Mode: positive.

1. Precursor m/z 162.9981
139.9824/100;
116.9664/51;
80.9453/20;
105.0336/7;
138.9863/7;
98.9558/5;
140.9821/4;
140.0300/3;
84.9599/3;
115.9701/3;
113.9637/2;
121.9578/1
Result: Reads as inorganic or metal-containing ion. Confidence 0.80. Retention time: 245 s.

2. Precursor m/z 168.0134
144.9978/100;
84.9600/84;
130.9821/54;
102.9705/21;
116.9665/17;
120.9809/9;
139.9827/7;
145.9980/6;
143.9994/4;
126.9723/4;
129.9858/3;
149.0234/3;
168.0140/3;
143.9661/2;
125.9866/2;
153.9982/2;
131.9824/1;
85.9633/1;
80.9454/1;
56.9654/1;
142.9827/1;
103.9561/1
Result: Reads as inorganic or metal-containing ion. Confidence 0.80. Retention time: 263 s.

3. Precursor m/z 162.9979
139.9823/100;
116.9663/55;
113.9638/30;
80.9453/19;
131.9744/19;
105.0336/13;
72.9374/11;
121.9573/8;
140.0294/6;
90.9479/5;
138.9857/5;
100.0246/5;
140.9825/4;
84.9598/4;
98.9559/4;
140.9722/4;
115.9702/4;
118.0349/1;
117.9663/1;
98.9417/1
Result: Reads as inorganic or metal-containing ion. Confidence 0.80. Retention time: 305 s.

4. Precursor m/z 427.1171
121.0285/100 C7H5O2+;
427.1169/40 C26H19O6+ (precursor);
333.0764/33 C20H13O5+ (loss of C6H6O);
409.1089/25 C26H17O5+ (loss of H2O);
326.7217/5;
150.9337/5;
101.9878/5;
96.1243/5;
127.0922/5;
136.9547/5
Result: Tentative composition C26H19O6+. Confidence 0.56. Retention time: 345 s.

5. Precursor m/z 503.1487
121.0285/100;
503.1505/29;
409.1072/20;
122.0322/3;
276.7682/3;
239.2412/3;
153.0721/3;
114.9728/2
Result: Tentative formulas, best first: C24H27N2O8S+, score 0.35. Retention time: 369 s.

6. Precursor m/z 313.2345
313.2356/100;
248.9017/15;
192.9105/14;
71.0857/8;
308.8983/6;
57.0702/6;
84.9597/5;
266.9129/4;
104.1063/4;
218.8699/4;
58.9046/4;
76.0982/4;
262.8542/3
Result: Unassigned. Retention time: 378 s.

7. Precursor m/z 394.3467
394.3475/100 C28H44N+ (precursor);
322.2520/18 C23H32N+ (loss of C5H12);
323.2581/14;
134.0963/6 C9H12N+;
212.0079/3;
156.9639/2;
185.9144/2;
54.0343/2 C3H4N+
Result: Tentatively DODPA, CC(C)(C)CC(C)(C)c1ccc(Nc2ccc(C(C)(C)CC(C)(C)C)cc2)cc1 (C28H43N, [M+H]+). Likely class: Benzene and substituted derivatives. A better scan would help confirm this. Confidence 0.63. Retention time: 573 s.
Structure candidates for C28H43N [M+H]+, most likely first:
- DODPA, CC(C)(C)CC(C)(C)c1ccc(Nc2ccc(C(C)(C)CC(C)(C)C)cc2)cc1: 63%
- CCCCCC(C)(C)c1ccc(Nc2ccc(C(C)(C)CCCCC)cc2)cc1: 4%
- CCC(C)(C)C(C)(C)c1ccc(Nc2ccc(C(C)(C)C(C)(C)CC)cc2)cc1: 3%
- not listed: 30%

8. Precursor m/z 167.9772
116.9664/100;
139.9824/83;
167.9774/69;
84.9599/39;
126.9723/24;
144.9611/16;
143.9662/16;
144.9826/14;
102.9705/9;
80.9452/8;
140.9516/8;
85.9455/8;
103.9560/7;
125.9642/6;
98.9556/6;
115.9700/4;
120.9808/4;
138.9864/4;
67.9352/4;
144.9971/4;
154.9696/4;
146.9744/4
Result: Reads as inorganic or metal-containing ion. Confidence 0.80. Retention time: 737 s.

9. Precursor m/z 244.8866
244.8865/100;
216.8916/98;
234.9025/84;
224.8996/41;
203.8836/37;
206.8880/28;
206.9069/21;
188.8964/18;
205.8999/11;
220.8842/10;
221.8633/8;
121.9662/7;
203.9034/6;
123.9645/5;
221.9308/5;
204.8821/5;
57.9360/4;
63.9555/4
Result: Reads as inorganic or metal-containing ion. Confidence 0.80. Retention time: 741 s.

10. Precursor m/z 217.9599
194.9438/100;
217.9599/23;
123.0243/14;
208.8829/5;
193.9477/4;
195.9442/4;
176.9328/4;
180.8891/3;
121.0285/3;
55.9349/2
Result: Reads as inorganic or metal-containing ion. Confidence 0.80. Retention time: 745 s.

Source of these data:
Acquired on: Q Exactive
Sample metadata: run type: blank; method: reverse phase C18, positive ESI, Q Exactive
Project: ABX 3D Mouse Plates 1-16
